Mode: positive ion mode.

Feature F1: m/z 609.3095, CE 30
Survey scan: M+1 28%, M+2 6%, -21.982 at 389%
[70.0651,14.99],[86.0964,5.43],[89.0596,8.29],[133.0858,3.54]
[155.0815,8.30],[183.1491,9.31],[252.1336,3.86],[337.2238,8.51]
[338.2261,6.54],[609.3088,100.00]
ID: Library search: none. No confident formula. By mass alone: 155.0815 C7H11N2O2+, 133.0858 C6H13O3+, 89.0596 C4H9O2+, 86.0964 C5H12N+, 70.0651 C4H8N+. Commonly read as 133.0858 (polyethylene glycol unit), 89.0596 (polyethylene glycol unit), 86.0964 (leucine or isoleucine immonium), though other structures fit. It comes off at 3.6 min.

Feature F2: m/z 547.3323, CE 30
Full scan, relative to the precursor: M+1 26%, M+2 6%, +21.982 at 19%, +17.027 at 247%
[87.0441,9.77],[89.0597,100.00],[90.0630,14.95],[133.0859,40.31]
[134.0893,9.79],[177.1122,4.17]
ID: [M+H]+ of C24H50O13, probably dodecaethylene glycol, OCCOCCOCCOCCOCCOCCOCCOCCOCCOCCOCCOCCO. Class: Organooxygen compounds. It comes off at 3.6 min.
Peaks: 87.0441 C4H7O2+; 89.0597 C4H9O2+; 133.0859 C6H13O3+; 177.1122 C8H17O4+
Structure candidates for C24H50O13 [M+H]+, most likely first: dodecaethylene glycol, OCCOCCOCCOCCOCCOCCOCCOCCOCCOCCOCCOCCO, p=83%; none of these, p=17%

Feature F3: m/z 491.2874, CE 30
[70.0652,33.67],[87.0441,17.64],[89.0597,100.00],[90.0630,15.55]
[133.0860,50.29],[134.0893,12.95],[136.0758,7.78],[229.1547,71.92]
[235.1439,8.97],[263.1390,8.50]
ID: Best ion formula, uncertain: C25H39N4O6+. A better scan would help confirm this. The spectrum may be mixed. It comes off at 3.6 min.
Peaks: 70.0652 C4H8N+; 87.0441 C4H7O2+; 136.0758 C8H10NO+; 229.1547 C11H21N2O3+; 235.1439 C13H19N2O2+; 263.1390 C14H19N2O3+

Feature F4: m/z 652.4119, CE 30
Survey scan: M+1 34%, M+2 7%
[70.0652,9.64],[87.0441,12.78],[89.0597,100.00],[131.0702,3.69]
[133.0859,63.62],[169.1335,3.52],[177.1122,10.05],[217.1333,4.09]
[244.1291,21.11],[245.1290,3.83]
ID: [M+NH4]+ of C28H58O15, probably HO-PEG14-OH, OCCOCCOCCOCCOCCOCCOCCOCCOCCOCCOCCOCCOCCOCCO. Class: Organooxygen compounds. It comes off at 3.7 min.
Peaks: 87.0441 C4H7O2+; 89.0597 C4H9O2+; 133.0859 C6H13O3+; 177.1122 C8H17O4+
Structure candidates for C28H58O15 [M+NH4]+, most likely first: HO-PEG14-OH, OCCOCCOCCOCCOCCOCCOCCOCCOCCOCCOCCOCCOCCOCCO, p=83%; none of these, p=17%

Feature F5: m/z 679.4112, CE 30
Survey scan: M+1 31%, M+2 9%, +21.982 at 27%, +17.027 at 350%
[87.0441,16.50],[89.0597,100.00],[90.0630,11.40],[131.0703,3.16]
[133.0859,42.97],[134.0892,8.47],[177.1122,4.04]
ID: [M+H]+ of C30H62O16, probably HO-PEG15-OH, OCCOCCOCCOCCOCCOCCOCCOCCOCCOCCOCCOCCOCCOCCOCCO. It comes off at 3.7 min.
Peaks: 87.0441 C4H7O2+; 89.0597 C4H9O2+; 133.0859 C6H13O3+; 177.1122 C8H17O4+
Structure candidates for C30H62O16 [M+H]+, most likely first: HO-PEG15-OH, OCCOCCOCCOCCOCCOCCOCCOCCOCCOCCOCCOCCOCCOCCOCCO, p=86%; none of these, p=14%

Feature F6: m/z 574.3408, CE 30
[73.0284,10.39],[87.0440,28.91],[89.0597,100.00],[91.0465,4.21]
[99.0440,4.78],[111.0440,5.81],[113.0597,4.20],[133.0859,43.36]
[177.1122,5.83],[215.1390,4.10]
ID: Likely formula C25H48O13 ([M+NH4]+, ion C25H52NO13+). The spectrum may be mixed. It comes off at 4.0 min.
Peaks: 73.0284 C3H5O2+; 87.0440 C4H7O2+; 89.0597 C4H9O2+; 99.0440 C5H7O2+; 111.0440 C6H7O2+; 113.0597 C6H9O2+; 133.0859 C6H13O3+; 177.1122 C8H17O4+

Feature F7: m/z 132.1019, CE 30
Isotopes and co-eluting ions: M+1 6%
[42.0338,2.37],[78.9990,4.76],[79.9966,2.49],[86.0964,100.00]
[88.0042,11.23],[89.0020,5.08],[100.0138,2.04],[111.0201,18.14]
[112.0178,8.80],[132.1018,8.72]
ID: Likely formula C6H13NO2 ([M+H]+, ion C6H14NO2+). Class: Carboxylic acids and derivatives. A better scan would help confirm this. It comes off at 4.0 min.
Peaks: 86.0964 C5H12N+ loss of CH2O2; 132.1018 C6H14NO2+ precursor
Structure candidates for C6H13NO2 [M+H]+, most likely first: Leucine, CC(C)CC(N)C(=O)O, p=12%; Isoleucine, CCC(C)C(N)C(=O)O, p=6%; Norleucine, CCCCC(N)C(=O)O, p=4%; none of these, p=78%

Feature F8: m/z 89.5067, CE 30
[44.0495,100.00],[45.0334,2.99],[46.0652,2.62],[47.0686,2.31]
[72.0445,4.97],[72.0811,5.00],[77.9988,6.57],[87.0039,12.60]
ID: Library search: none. No confident formula. It comes off at 4.0 min.

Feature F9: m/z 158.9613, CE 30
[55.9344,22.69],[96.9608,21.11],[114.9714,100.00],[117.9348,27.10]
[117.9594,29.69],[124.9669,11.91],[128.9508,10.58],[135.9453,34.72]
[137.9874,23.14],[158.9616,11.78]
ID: Reads as inorganic or metal-containing ion. It comes off at 4.0 min.

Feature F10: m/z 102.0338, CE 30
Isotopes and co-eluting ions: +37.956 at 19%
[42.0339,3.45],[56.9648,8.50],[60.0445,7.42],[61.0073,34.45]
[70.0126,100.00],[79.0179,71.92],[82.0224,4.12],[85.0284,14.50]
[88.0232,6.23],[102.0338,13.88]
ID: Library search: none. No confident formula. It comes off at 4.0 min.

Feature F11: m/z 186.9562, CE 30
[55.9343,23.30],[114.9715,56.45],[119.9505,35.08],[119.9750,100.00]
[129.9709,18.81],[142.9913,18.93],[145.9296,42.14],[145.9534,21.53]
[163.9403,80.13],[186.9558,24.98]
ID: Reads as inorganic or metal-containing ion. It comes off at 4.0 min.

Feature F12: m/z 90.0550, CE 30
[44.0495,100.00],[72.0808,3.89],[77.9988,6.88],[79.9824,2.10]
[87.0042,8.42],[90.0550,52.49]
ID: Likely formula C3H7NO2 ([M+H]+, ion C3H8NO2+). Class: Carboxylic acids and derivatives. A better scan would help confirm this. The spectrum may be mixed. It comes off at 4.0 min.
Peaks: 44.0495 C2H6N+ loss of CH2O2; 90.0550 C3H8NO2+ precursor
Structure candidates for C3H7NO2 [M+H]+, most likely first: Alanine, CC(N)C(=O)O, p=46%; Sarcosine, CNCC(=O)O, p=12%; none of these, p=42%

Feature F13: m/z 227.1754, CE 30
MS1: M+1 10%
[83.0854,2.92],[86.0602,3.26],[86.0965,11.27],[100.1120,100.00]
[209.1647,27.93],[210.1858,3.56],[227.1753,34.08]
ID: Tentatively 1,8-diazacyclotetradecane-2,7-dione, O=C1CCCCC(=O)NCCCCCCN1 (C12H22N2O2, [M+H]+). It comes off at 4.0 min.
Peaks: 86.0965 C5H12N+; 100.1120 C6H14N+; 209.1647 C12H21N2O+ loss of H2O; 227.1753 C12H23N2O2+ precursor
Structure candidates for C12H22N2O2 [M+H]+, most likely first: 1,8-diazacyclotetradecane-2,7-dione, O=C1CCCCC(=O)NCCCCCCN1, p=52%; none of these, p=48%

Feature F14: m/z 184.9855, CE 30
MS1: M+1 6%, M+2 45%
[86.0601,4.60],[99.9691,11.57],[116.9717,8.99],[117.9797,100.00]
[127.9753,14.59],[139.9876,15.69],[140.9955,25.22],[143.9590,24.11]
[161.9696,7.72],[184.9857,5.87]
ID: Reads as inorganic or metal-containing ion. It comes off at 4.0 min.

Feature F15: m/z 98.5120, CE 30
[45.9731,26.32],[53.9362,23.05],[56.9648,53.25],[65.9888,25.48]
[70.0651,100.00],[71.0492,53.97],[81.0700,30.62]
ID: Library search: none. No confident formula. It comes off at 4.0 min.

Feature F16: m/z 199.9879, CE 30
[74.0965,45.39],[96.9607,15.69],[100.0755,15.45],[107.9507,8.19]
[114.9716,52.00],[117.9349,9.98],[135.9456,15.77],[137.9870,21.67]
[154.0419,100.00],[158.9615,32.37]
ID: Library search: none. No confident formula. It comes off at 4.0 min.

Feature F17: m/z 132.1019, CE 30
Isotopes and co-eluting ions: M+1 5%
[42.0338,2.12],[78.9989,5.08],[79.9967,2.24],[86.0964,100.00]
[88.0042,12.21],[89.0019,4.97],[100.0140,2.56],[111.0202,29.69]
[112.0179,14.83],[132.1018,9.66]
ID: Likely formula C6H13NO2 ([M+H]+, ion C6H14NO2+). Class: Carboxylic acids and derivatives. A better scan would help confirm this. It comes off at 4.0 min.
Peaks: 86.0964 C5H12N+ loss of CH2O2; 132.1018 C6H14NO2+ precursor
Structure candidates for C6H13NO2 [M+H]+, most likely first: Leucine, CC(C)CC(N)C(=O)O, p=12%; Isoleucine, CCC(C)C(N)C(=O)O, p=6%; Norleucine, CCCCC(N)C(=O)O, p=4%; none of these, p=78%

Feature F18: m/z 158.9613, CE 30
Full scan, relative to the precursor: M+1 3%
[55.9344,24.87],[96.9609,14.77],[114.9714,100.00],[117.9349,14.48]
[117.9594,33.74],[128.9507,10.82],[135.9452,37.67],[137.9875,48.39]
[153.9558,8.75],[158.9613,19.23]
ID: Reads as inorganic or metal-containing ion. It comes off at 4.1 min.

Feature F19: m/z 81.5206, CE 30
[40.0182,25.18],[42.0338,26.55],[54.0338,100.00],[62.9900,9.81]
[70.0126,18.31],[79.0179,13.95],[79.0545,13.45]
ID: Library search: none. No confident formula. It comes off at 4.1 min.

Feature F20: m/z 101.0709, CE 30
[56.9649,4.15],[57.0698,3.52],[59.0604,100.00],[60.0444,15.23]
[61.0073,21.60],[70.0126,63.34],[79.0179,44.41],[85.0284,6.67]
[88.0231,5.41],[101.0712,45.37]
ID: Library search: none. No confident formula. Losses from the precursor: C2H2O to 59.0604. By mass alone: 60.0444 C2H6NO+, 59.0604 C2H7N2+. The spectrum may be mixed. It comes off at 4.1 min.

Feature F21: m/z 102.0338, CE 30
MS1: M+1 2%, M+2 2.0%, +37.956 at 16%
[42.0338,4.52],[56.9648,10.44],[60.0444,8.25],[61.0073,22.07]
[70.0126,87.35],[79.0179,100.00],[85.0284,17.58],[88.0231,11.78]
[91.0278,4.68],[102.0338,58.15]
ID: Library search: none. No confident formula. It comes off at 4.1 min.

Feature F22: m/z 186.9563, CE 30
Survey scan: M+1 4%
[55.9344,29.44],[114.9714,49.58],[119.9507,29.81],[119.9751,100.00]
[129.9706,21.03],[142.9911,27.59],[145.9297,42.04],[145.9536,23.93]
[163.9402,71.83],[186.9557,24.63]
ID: Reads as inorganic or metal-containing ion. It comes off at 4.1 min.

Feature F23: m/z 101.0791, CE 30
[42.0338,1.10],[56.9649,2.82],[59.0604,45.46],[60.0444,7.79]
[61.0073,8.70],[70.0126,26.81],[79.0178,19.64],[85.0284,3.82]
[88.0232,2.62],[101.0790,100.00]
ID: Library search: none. No confident formula. The spectrum may be mixed. It comes off at 4.1 min.

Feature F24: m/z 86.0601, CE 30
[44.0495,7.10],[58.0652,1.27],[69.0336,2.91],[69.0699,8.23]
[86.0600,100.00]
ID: Likely formula C4H7NO ([M+H]+, ion C4H8NO+). The spectrum may be mixed. It comes off at 4.1 min.
Peaks: 44.0495 C2H6N+ loss of C2H2O; 58.0652 C3H8N+ loss of CO; 69.0336 C4H5O+ loss of NH3; 86.0600 C4H8NO+ precursor

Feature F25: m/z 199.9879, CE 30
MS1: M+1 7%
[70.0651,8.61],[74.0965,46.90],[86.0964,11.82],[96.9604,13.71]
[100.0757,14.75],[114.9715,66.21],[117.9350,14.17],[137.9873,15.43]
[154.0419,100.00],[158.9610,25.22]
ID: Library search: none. No confident formula. It comes off at 4.1 min.

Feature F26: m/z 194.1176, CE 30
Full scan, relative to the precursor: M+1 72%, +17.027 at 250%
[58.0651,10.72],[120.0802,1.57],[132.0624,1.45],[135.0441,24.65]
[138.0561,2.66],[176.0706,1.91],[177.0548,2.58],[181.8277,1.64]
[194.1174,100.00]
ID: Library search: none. No confident formula. Losses from the precursor: C4H8 to 138.0561, C3H9N to 135.0441. By mass alone: 58.0651 C3H8N+. It comes off at 4.1 min.

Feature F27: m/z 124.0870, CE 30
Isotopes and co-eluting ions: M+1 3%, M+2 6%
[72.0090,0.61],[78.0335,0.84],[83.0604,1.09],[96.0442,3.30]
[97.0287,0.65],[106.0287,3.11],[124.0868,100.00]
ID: Best ion formula, uncertain: C6H10N3+. A better scan would help confirm this. It comes off at 4.1 min.

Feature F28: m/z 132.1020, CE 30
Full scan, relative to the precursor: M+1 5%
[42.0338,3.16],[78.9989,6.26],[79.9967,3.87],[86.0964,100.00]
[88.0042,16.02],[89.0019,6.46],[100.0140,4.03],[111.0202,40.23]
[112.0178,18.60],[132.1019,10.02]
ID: Likely formula C6H13NO2 ([M+H]+, ion C6H14NO2+). Class: Carboxylic acids and derivatives. A better scan would help confirm this. It comes off at 4.1 min.
Peaks: 86.0964 C5H12N+ loss of CH2O2; 132.1019 C6H14NO2+ precursor
Structure candidates for C6H13NO2 [M+H]+, most likely first: Leucine, CC(C)CC(N)C(=O)O, p=12%; Isoleucine, CCC(C)C(N)C(=O)O, p=6%; Norleucine, CCCCC(N)C(=O)O, p=4%; none of these, p=78%

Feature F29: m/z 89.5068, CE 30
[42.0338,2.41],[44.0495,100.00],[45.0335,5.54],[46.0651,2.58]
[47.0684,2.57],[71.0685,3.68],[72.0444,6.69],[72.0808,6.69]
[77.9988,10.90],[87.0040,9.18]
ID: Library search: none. No confident formula. The spectrum may be mixed. It comes off at 4.1 min.

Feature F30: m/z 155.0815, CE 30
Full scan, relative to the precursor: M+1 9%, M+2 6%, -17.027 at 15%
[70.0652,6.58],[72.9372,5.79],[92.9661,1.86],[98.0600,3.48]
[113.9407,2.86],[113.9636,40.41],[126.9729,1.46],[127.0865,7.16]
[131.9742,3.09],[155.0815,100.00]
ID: Ion formula C7H11N2O2+; adduct and structure open. It comes off at 4.1 min.

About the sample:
Source: Lacticaseibacillus casei
MS platform: Thermo Orbitrap Exploris 120
Run details: dose: 1.5 mM; time: 2 hours; material: bacterial cells; treatment: hydrogen peroxide oxidative stress; genotype: wild type; method: positive ion mode, reversed phase; medium: MRS
Study: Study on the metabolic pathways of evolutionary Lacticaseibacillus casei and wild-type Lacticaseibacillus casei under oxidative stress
